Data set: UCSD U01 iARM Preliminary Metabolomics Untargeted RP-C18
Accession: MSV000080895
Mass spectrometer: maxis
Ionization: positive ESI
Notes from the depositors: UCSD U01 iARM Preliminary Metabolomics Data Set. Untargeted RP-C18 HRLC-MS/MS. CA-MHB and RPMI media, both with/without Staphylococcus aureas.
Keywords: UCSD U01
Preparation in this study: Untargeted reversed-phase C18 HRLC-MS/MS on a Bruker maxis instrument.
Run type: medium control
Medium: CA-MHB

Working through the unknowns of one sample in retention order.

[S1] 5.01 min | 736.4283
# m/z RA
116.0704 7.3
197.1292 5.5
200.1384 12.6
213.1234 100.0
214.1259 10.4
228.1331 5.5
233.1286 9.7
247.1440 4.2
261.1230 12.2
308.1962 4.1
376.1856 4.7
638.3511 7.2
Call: Fragments with one fitting formula: 116.0704 C5H10NO2+. Formula: undetermined. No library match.

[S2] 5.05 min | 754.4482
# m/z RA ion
169.1331 14.9 C9H17N2O+
183.1469 5.6
195.1136 4.2 C10H15N2O2+
197.1285 26.4 C10H17N2O2+
215.1356 4.7
217.1321 5.5
229.1544 6.7 C11H21N2O3+
263.1381 28.1
296.1953 40.0
297.2002 10.0
360.1908 100.0
361.1942 23.1
393.2501 5.0
395.2627 14.8
396.2691 4.5
492.3171 6.1
754.4495 17.1 C39H60N7O8+ (precursor)
Call: C39H60N7O8+; most likely C39H59N7O8 as [M+H]+. No structure assigned. Class: Polypeptides. (p = 0.89).
Candidates for C39H59N7O8 [M+H]+, with the chance of each: CC(C)C(N)C(=O)N1CCCC1C(=O)NC(C(=O)NC(C(=O)N1CCCC1C(=O)N1CCCC1C(=O)NC(Cc1ccccc1)C(=O)O)C(C)C)C(C)C (in silico) 12% | not listed 88%

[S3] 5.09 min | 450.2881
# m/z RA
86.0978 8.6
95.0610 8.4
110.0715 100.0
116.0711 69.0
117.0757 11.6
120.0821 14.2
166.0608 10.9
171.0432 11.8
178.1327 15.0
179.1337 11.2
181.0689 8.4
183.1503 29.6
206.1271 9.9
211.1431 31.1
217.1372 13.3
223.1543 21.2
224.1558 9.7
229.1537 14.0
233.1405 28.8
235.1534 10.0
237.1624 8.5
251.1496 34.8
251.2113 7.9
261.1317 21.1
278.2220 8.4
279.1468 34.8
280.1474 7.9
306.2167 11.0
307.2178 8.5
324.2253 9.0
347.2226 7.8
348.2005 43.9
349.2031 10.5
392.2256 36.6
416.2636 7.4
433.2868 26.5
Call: Fragments with one fitting formula: 116.0711 C5H10NO2+, 86.0978 C5H12N+. Formula: undetermined. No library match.

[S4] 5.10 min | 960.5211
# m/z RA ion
136.0743 6.6
183.1501 5.8 C10H19N2O+
197.1288 10.1
211.1435 8.4
213.1226 61.3
214.1262 13.0
215.1400 9.9 C10H19N2O3+
217.1324 8.9
226.1197 8.7 C10H16N3O3+
229.1563 9.2 C11H21N2O3+
244.1299 6.3
245.1257 16.9
263.1362 13.9
300.1917 9.8
310.2143 7.9
325.1863 9.6
326.1704 7.2
337.2238 14.2
344.1795 5.7
360.1860 14.6
365.2199 8.4
399.2006 6.5
409.2765 5.8
438.2684 11.3
454.2647 100.0
455.2664 26.3
523.2559 6.0
553.3378 11.2
588.3045 14.8
609.3395 6.8
653.3647 11.5
698.3831 21.3
699.3803 12.4
846.5453 6.3
958.5184 7.9
960.5199 38.7 C49H70N9O11+ (precursor)
Call: C49H70N9O11+; most likely C49H69N9O11 as [M+H]+. No structure assigned. This scan alone may not settle the call. (p = 0.81)

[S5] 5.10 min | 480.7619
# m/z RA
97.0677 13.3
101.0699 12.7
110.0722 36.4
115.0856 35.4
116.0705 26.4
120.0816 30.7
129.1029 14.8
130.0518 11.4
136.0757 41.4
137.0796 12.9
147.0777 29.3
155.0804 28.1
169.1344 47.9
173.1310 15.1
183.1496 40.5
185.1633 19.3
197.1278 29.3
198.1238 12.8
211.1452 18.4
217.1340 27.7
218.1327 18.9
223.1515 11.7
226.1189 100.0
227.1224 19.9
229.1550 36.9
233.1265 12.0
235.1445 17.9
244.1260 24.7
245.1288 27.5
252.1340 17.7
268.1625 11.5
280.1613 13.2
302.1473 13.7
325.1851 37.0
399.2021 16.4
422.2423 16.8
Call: Fragments with one fitting formula: 116.0705 C5H10NO2+, 115.0856 C5H11N2O+, 101.0699 C4H9N2O+. Formula: undetermined. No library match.

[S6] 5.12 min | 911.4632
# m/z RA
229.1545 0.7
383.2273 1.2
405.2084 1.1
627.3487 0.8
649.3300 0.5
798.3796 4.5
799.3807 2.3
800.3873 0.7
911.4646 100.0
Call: Tentative composition C46H64N8NaO10+. (p = 0.66).
Candidates for C46H64N8O10 [M+Na]+, with the chance of each: CCC(C)C(NC(=O)C1CCCN1C(=O)CNC(=O)C1CCCN1C(=O)C(Cc1ccccc1)NC(=O)C1CCCN1C(=O)C(Cc1ccc(O)cc1)NC(=O)C(N)C(C)C)C(=O)O 28% | CC(C)CC(NC(=O)C1CCCN1C(=O)CNC(=O)C1CCCN1C(=O)C(Cc1ccccc1)NC(=O)C1CCCN1C(=O)C(Cc1ccc(O)cc1)NC(=O)C(N)C(C)C)C(=O)O (in silico) 4% | not listed 68%

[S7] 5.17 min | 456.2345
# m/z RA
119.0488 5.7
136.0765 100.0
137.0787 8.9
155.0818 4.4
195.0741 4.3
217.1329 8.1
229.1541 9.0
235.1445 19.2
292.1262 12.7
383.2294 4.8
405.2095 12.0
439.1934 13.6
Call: Candidate ion formulas, none certain: C21H34N3O8+, score 0.09. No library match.

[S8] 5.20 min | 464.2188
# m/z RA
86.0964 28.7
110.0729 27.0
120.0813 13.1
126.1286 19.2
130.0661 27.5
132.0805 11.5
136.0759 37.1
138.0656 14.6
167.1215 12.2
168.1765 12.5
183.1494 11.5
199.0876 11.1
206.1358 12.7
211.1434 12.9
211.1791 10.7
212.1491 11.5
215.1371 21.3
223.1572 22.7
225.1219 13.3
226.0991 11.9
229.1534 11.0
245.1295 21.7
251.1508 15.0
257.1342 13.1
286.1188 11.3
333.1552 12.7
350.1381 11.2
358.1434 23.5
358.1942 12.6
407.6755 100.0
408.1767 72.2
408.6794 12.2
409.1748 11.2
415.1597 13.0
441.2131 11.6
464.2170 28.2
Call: Fragments with one fitting formula: 168.1765 C11H22N+, 130.0661 C9H8N+, 126.1286 C8H16N+, 86.0964 C5H12N+. Commonly read as 130.0661 (indole methylene), 86.0964 (leucine or isoleucine immonium), though other structures fit. Formula: undetermined. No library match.

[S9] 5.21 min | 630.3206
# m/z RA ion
136.0759 4.0 C8H10NO+
181.0972 8.2 C9H13N2O2+
183.1491 7.2 C10H19N2O+
185.0934 7.9 C8H13N2O3+
192.1151 4.5
199.1091 7.0 C9H15N2O3+
209.0921 12.6 C10H13N2O3+
217.1353 4.2 C13H17N2O+
225.1259 5.6
227.1027 7.7
229.1560 100.0 C11H21N2O3+
230.1574 15.6
233.0938 6.1 C12H13N2O3+
235.1086 7.5 C12H15N2O3+
243.1346 7.3
253.1189 22.3
271.1273 13.1
337.2207 4.2
Call: Tentative composition C30H44N7O8+. The call may need more than this one scan. (p = 0.64).
Candidates for C30H43N7O8 [M+H]+, with the chance of each: NCCCCC(NC(=O)C1CCC(=O)N1)C(=O)NC(Cc1ccccc1)C(=O)N1CCCC1C(=O)NC(CCC(N)=O)C(=O)O (in silico) 11% | not listed 89%

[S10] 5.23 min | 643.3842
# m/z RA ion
86.0982 5.3 C5H12N+
120.0829 12.3 C8H10N+
127.0875 25.9 C6H11N2O+
155.0824 49.6 C7H11N2O2+
178.1346 75.5 C10H16N3+
179.1377 8.6
183.1506 100.0 C10H19N2O+
184.1532 10.2
204.1375 7.0
206.1300 57.8 C11H16N3O+
207.1320 9.4
211.1447 58.0 C11H19N2O2+
212.1477 7.7
217.1352 12.5 C13H17N2O+
227.1027 5.0
229.1563 6.1 C11H21N2O3+
244.1288 14.4
245.1289 8.7 C14H17N2O2+
245.1857 14.2 C12H25N2O3+
274.1557 6.0 C15H20N3O2+
284.1404 18.2 C16H18N3O2+
291.2186 35.5
292.2222 6.3
302.1516 9.1
319.2133 63.4
320.2164 11.6
326.2050 7.5
342.2390 69.3
343.2419 15.1
371.2068 8.7
399.2030 12.0
484.2939 8.6
489.3068 6.1
512.2887 7.3
529.3487 10.9
643.3813 7.9 C33H51N6O7+ (precursor)
Call: [M+H]+ of C33H50N6O7; a weak lead is CCC(C)C(NC(=O)C1CCCN1C(=O)C(Cc1ccccc1)NC(=O)C1CCCN1C(=O)CN)C(=O)NC(CC(C)C)C(=O)O or something close to it. Class: Polypeptides. (p = 0.51).
Candidates for C33H50N6O7 [M+H]+, with the chance of each: CCC(C)C(NC(=O)C(NC(=O)C1CCCN1C(=O)C(Cc1ccccc1)NC(=O)C1CCCN1C(=O)CN)C(C)CC)C(=O)O 9% | CCC(C)C(NC(=O)C1CCCN1C(=O)C(Cc1ccccc1)NC(=O)C1CCCN1C(=O)CN)C(=O)NC(CC(C)C)C(=O)O 3% | not listed 88%

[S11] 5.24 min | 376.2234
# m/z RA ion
91.0555 10.8 C7H7+
106.0669 31.5 C7H8N+
107.0710 4.3
118.0669 20.2 C8H8N+
132.0815 6.4 C9H10N+
136.0769 6.4 C8H10NO+
174.1288 100.0 C12H16N+
175.1323 7.0
217.1349 38.9 C13H17N2O+
229.1561 4.7 C11H21N2O3+
231.1496 27.7 C14H19N2O+
232.1538 5.0
233.1604 4.6
243.1442 4.4
259.1476 8.8 C15H19N2O2+
263.1396 38.8 C14H19N2O3+
264.1427 6.2
376.2271 4.5 C20H30N3O4+ (precursor)
Call: Tentative composition C20H30N3O4+. This scan alone may not settle the call. (p = 0.85)

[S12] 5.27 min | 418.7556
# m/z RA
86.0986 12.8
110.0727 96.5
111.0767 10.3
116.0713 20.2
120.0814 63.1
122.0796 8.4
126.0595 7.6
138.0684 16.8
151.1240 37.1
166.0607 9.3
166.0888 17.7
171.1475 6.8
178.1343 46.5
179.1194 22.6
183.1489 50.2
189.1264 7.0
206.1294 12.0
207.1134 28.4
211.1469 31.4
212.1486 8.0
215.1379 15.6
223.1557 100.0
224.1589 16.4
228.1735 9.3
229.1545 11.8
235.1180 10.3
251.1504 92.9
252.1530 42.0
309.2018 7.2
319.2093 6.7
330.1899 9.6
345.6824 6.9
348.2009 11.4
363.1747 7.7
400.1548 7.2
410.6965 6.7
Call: Fragments with one fitting formula: 151.1240 C9H15N2+, 116.0713 C5H10NO2+, 86.0986 C5H12N+. Formula: undetermined. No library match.

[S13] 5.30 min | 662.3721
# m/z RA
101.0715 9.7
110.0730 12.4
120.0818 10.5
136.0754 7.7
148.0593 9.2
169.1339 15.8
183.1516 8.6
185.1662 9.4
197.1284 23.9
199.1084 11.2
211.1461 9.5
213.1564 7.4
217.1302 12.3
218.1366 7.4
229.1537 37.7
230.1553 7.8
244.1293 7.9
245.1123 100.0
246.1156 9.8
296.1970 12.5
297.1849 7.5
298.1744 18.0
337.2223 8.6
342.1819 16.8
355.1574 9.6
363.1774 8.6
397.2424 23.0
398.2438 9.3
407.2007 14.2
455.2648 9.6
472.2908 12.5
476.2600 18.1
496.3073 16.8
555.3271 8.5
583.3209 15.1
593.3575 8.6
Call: Fragments with one fitting formula: 120.0818 C8H10N+, 101.0715 C4H9N2O+. Formula: undetermined. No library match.

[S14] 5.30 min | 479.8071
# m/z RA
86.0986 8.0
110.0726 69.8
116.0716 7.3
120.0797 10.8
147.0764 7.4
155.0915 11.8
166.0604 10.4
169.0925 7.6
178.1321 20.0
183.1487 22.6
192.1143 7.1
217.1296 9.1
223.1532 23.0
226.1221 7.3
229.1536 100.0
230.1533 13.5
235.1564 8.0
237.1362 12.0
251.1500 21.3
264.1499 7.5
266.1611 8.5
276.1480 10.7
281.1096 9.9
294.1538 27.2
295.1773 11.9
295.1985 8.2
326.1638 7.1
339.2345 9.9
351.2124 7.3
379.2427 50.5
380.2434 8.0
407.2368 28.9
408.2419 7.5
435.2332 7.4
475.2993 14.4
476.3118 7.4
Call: Fragments with one fitting formula: 116.0716 C5H10NO2+, 86.0986 C5H12N+. Formula: undetermined. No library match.

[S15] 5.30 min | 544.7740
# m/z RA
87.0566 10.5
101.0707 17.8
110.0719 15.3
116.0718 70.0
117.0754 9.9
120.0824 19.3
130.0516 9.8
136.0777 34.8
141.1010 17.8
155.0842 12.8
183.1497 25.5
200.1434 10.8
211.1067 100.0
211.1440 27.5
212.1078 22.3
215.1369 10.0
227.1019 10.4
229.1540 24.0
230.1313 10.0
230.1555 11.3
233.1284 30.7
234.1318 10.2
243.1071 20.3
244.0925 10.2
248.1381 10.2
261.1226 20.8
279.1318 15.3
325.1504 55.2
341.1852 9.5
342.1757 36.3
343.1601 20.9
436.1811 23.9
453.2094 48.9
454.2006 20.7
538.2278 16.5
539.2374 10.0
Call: Fragments with one fitting formula: 116.0718 C5H10NO2+, 101.0707 C4H9N2O+, 87.0566 C3H7N2O+. Formula: undetermined. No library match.

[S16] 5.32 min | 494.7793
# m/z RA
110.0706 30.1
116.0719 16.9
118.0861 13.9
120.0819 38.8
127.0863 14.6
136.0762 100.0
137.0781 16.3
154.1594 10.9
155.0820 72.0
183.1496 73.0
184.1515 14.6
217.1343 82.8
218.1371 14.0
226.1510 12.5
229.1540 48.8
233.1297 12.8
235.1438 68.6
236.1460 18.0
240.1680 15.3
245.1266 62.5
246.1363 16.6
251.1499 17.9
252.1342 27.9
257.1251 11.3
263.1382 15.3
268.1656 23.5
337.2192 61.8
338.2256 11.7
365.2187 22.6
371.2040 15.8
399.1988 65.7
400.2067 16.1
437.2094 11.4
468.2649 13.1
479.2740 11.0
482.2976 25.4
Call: Fragments with one fitting formula: 154.1594 C10H20N+, 118.0861 C5H12NO2+, 116.0719 C5H10NO2+. Formula: undetermined. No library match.
